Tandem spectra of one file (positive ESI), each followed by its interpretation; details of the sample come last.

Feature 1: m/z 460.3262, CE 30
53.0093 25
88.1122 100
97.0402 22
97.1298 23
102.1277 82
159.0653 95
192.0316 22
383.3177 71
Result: By mass alone: 159.0653 C7H11O4+, 102.1277 C6H16N+, 88.1122 C5H14N+. Candidate ion formulas, none certain: C24H46NO7+ 0.48. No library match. The spectrum may be mixed. tR 20.9 min.

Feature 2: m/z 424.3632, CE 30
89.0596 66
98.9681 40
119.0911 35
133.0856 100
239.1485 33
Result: [M+NH4]+ of C22H46O6; a weak lead is Laureth-5, CCCCCCCCCCCCOCCOCCOCCOCCOCCO or something close to it. (p = 0.59). tR 20.9 min.
Chance of each structure for C22H46O6 [M+NH4]+: Laureth-5, CCCCCCCCCCCCOCCOCCOCCOCCOCCO: 0.59; not listed: 0.41

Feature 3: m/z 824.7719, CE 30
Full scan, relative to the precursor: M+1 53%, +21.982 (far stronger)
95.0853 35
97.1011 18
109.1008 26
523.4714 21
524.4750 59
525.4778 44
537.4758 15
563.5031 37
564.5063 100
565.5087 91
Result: By mass alone: 109.1008 C8H13+, 97.1011 C7H13+, 95.0853 C7H11+. No confident formula. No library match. tR 20.8 min.

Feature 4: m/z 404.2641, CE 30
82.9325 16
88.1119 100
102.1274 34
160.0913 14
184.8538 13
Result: Ion formula probably C20H38NO7+. This scan alone may not settle the call. (p = 0.77). tR 20.8 min.

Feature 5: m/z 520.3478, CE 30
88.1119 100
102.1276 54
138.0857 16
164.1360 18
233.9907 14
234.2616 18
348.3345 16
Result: By mass alone: 102.1276 C6H16N+, 88.1119 C5H14N+. No confident formula. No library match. tR 20.9 min.

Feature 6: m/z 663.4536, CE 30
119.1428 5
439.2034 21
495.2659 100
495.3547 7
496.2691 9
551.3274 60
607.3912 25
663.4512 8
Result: Mass differences fit C4H8 to 607.3912. Fragment formulas: 551.3274 C34H48O4P+, 495.2659 C30H40O4P+. [M+H]+ of C42H63O4P, probably Tris(2,4-di-tert-butylphenyl)phosphate, CC(C)(C)c1ccc(OP(=O)(Oc2ccc(C(C)(C)C)cc2C(C)(C)C)Oc2ccc(C(C)(C)C)cc2C(C)(C)C)c(C(C)(C)C)c1. (p = 0.81). tR 20.8 min.
Chance of each structure for C42H63O4P [M+H]+: Tris(2,4-di-tert-butylphenyl)phosphate, CC(C)(C)c1ccc(OP(=O)(Oc2ccc(C(C)(C)C)cc2C(C)(C)C)Oc2ccc(C(C)(C)C)cc2C(C)(C)C)c(C(C)(C)C)c1: 0.81; not listed: 0.19

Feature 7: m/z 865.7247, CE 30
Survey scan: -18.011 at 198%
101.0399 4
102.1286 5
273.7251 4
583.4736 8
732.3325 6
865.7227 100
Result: Ion formula probably C54H98NaO6+. This scan alone may not settle the call. tR 20.8 min.

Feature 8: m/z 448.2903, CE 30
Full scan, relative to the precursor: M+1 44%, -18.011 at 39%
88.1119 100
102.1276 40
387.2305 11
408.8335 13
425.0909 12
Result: By mass alone: 102.1276 C6H16N+, 88.1119 C5H14N+. Candidate ion formulas, none certain: C22H42NO8+ 0.55. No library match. tR 20.8 min.

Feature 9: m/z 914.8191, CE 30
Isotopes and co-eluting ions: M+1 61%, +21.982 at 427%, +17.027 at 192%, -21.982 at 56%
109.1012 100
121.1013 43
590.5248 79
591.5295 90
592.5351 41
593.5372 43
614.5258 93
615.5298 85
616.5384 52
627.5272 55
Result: Main product ions: 121.1013 C9H13+, 109.1012 C8H13+. Ion formula probably C58H108NO6+. tR 20.9 min.

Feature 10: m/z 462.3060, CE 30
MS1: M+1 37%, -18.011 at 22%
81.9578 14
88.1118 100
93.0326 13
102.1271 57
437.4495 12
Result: By mass alone: 102.1271 C6H16N+, 88.1118 C5H14N+. No confident formula. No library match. tR 20.8 min.

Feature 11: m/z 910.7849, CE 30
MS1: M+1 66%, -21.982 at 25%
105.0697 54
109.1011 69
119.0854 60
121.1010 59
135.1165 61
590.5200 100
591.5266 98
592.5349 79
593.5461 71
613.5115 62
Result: Assigned ions: 135.1165 C10H15+, 121.1010 C9H13+, 119.0854 C9H11+, 109.1011 C8H13+, 105.0697 C8H9+. Composition C58H104NO6+; not identified further. (p = 0.95). tR 20.8 min.

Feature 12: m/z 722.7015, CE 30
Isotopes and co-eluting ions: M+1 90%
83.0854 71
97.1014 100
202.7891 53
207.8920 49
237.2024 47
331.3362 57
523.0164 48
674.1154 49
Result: Fragments: 331.3362 C24H43+, 97.1014 C7H13+, 83.0854 C6H11+. Ion formula probably C46H92NO4+. Much of the strong signal is not assigned to this ion. tR 20.8 min.

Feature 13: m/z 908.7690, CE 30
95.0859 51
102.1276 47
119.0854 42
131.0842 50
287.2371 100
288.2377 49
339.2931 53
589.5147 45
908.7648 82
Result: Main product ions: 287.2371 C20H31O+, 119.0854 C9H11+, 95.0859 C7H11+. Ion formula probably C58H102NO6+. (p = 0.78). tR 20.8 min.

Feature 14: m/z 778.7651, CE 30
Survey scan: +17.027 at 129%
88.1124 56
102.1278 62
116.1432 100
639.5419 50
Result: Ion formula probably C50H100NO4+. This scan alone may not settle the call. (p = 0.70). tR 20.8 min.

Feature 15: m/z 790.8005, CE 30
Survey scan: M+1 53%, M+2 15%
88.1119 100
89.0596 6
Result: By mass alone: 89.0596 C4H9O2+, 88.1119 C5H14N+. No confident formula. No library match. tR 20.8 min.

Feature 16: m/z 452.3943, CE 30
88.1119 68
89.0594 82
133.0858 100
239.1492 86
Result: Ion formula probably C24H54NO6+. (p = 0.80). tR 20.8 min.

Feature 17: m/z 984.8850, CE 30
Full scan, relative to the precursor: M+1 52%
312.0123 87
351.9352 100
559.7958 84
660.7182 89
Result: Ion formula probably C63H116NO6+. What was isolated is the M+2 isotope of that ion. tR 20.9 min.

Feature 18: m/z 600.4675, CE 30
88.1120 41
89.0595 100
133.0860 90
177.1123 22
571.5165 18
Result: Main product ions: 177.1123 C8H17O4+, 133.0860 C6H13O3+, 89.0595 C4H9O2+. Ion formula probably C30H66NO10+. (p = 0.89). tR 20.8 min.

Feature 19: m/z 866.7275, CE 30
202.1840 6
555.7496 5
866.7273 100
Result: Composition C54H98NaO6+; not identified further. What was isolated is the M+1 isotope of that ion. The spectrum may be mixed. tR 20.9 min.

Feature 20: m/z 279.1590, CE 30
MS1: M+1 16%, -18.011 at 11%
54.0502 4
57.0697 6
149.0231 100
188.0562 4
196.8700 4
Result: Assigned ions: 149.0231 C8H5O3+, 57.0697 C4H9+. Likely formula C16H22O4 ([M+H]+, ion C16H23O4+). (p = 0.84). tR 20.8 min.
Chance of each structure for C16H22O4 [M+H]+: Dibutyl phthalate, CCCCOC(=O)c1ccccc1C(=O)OCCCC: 0.32; Diisobutyl phthalate, CC(C)COC(=O)c1ccccc1C(=O)OCC(C)C: 0.19; Octyl hydrogen phthalate, CCCCCCCCOC(=O)c1ccccc1C(=O)O: 0.05; not listed: 0.44

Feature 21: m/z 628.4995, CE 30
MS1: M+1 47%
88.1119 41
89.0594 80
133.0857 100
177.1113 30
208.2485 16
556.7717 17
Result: Fragment formulas: 133.0857 C6H13O3+, 89.0594 C4H9O2+. Ion formula probably C32H70NO10+. (p = 0.64). tR 20.8 min.

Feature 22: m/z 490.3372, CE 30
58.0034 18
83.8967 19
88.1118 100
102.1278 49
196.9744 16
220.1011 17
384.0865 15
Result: By mass alone: 102.1278 C6H16N+, 88.1118 C5H14N+. No confident formula. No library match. tR 20.8 min.

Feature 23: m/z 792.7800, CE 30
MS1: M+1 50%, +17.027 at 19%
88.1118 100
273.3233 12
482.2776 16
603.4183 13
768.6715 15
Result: Ion formula probably C51H102NO4+. (p = 0.71). tR 20.8 min.

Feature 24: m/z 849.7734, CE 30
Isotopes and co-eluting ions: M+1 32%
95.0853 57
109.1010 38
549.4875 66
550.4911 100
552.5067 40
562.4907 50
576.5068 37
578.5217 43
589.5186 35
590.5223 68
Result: Composition C53H102NO6+; not identified further. What was isolated is the M+1 isotope of that ion. (p = 0.98). tR 20.9 min.

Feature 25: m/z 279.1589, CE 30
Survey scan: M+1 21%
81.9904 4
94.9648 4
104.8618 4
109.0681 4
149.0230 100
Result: Likely formula C16H22O4 ([M+H]+, ion C16H23O4+). (p = 0.73). tR 20.9 min.
Chance of each structure for C16H22O4 [M+H]+: Diisobutyl phthalate, CC(C)COC(=O)c1ccccc1C(=O)OCC(C)C: 0.26; Dibutyl phthalate, CCCCOC(=O)c1ccccc1C(=O)OCCCC: 0.07; Octyl hydrogen phthalate, CCCCCCCCOC(=O)c1ccccc1C(=O)O: 0.04; 2-Methyl butyl propyl phthalate, CCCOC(=O)c1ccccc1C(=O)OCC(C)CC: 0.03; not listed: 0.60

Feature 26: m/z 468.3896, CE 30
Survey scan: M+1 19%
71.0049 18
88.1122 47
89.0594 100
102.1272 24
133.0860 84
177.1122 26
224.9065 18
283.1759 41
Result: Ion formula probably C24H54NO7+. (p = 0.77). tR 20.8 min.

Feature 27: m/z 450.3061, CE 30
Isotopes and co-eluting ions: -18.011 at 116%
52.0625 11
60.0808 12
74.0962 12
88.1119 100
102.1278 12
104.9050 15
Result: Ion formula probably C22H44NO8+. This ion alone may not settle the call. (p = 0.68). tR 20.8 min.

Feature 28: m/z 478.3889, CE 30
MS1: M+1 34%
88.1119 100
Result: Composition C29H52NO4+; not identified further. Class: Steroids and steroid derivatives. This scan alone may not settle the call. (p = 0.92). tR 20.9 min.

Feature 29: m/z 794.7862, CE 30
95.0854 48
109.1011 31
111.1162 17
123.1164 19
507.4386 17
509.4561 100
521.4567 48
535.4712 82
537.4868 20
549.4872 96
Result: By mass alone: 123.1164 C9H15+, 111.1162 C8H15+, 109.1011 C8H13+, 95.0854 C7H11+. No confident formula. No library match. The spectrum may be mixed. tR 20.8 min.

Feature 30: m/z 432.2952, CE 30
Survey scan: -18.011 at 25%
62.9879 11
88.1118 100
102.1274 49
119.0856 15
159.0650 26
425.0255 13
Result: Assigned ions: 159.0650 C7H11O4+, 102.1274 C6H16N+, 88.1118 C5H14N+. Ion formula probably C22H42NO7+. (p = 0.72). tR 20.8 min.
Chance of each structure for C22H38O7 [M+NH4]+: Ascorbyl palmitate, CCCCCCCCCCCCCCCC(=O)OCC(O)C1OC(=O)C(O)=C1O: 0.14; not listed: 0.86

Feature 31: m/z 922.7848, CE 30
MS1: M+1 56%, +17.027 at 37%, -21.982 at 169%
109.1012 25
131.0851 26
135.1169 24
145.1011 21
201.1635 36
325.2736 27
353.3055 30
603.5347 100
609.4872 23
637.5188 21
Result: Peaks explained: 603.5347 C39H71O4+, 325.2736 C20H37O3+, 201.1635 C15H21+. Ion formula probably C59H104NO6+. tR 20.9 min.

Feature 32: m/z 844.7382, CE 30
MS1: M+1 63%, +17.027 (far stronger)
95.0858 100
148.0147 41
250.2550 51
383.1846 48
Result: Ion formula probably C53H98NO6+. (p = 0.54). tR 20.8 min.

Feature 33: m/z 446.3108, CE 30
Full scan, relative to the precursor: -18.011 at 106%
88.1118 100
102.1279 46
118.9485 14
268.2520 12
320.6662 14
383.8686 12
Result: By mass alone: 102.1279 C6H16N+, 88.1118 C5H14N+. Candidate ion formulas, none certain: C23H44NO7+ 0.40. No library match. tR 20.9 min.

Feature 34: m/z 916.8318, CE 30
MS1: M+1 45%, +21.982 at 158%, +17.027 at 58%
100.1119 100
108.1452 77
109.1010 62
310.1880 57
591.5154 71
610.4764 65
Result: Ion formula probably C58H110NO6+. tR 20.9 min.

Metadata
Organism: Caenorhabditis elegans
Acquired on: Thermo Orbitrap ID-X Tribrid
Material: whole worms (day 1 adults)
Time: day 1 adult
Method: positive mode lipidomics, C18
Genotype: osm-8(dr170) mutant
Medium: NGM plates with OP50, 51 mM NaCl
Sample: sample source: C.Elegans tissue
Study: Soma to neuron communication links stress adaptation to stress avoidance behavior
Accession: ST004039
